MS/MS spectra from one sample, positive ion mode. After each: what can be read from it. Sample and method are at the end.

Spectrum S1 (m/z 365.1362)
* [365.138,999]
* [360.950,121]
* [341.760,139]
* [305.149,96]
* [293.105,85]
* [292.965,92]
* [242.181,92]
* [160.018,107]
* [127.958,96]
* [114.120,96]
The ion is C20H22NaO5+. Another ion of the same compound would help confirm this. Retention time: 0.9 min.

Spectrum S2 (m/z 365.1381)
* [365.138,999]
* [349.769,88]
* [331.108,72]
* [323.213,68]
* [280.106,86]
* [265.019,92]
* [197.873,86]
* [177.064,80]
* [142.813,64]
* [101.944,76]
Best ion formula, uncertain: C20H22NaO5+. Another ion of the same compound would help confirm this. Retention time: 2.4 min.

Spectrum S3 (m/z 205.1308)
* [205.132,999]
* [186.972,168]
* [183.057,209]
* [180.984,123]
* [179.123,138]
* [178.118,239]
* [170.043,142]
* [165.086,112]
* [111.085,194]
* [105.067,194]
The ion is C10H18N2NaO+. Another ion of the same compound would help confirm this. Retention time: 3.8 min.

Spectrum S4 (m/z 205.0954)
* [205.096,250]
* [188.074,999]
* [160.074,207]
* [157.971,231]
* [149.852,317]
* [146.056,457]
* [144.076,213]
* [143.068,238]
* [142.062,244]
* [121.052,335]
The ion is C11H13N2O2+. Some main peaks are unassigned, so the spectrum may be mixed. Retention time: 1.6 min.

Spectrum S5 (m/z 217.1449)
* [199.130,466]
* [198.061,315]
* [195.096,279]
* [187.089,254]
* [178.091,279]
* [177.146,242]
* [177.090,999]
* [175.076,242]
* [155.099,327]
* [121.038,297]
Best ion formula, uncertain: C11H21O4+. This scan alone may not settle the call. Some main peaks are unassigned, so the spectrum may be mixed. Retention time: 4.8 min.

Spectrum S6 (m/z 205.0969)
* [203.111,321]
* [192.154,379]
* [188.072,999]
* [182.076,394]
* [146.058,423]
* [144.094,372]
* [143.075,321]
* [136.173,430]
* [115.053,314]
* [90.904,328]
Best ion formula, uncertain: C11H13N2O2+. Some main peaks are unassigned, so the spectrum may be mixed. Retention time: 1.1 min.

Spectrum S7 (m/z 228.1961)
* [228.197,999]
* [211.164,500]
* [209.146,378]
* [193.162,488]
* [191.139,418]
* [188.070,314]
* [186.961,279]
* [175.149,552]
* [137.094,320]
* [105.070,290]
Best ion formula, uncertain: C13H26NO2+. Some main peaks are unassigned, so the spectrum may be mixed. Retention time: 4.9 min.

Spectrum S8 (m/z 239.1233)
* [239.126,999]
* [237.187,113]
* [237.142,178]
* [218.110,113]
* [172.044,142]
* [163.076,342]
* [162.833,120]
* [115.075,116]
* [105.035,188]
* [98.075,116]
Best ion formula, uncertain: C11H20NaO4+. Another ion of the same compound would help confirm this. Retention time: 4.8 min.

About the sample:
Organism or sample type: Homo sapiens
MS platform: maXis
Material: skin swab
Method: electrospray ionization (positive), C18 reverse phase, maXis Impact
Extract: ethanol-water (1:1)
Clinical group: healthy
Title: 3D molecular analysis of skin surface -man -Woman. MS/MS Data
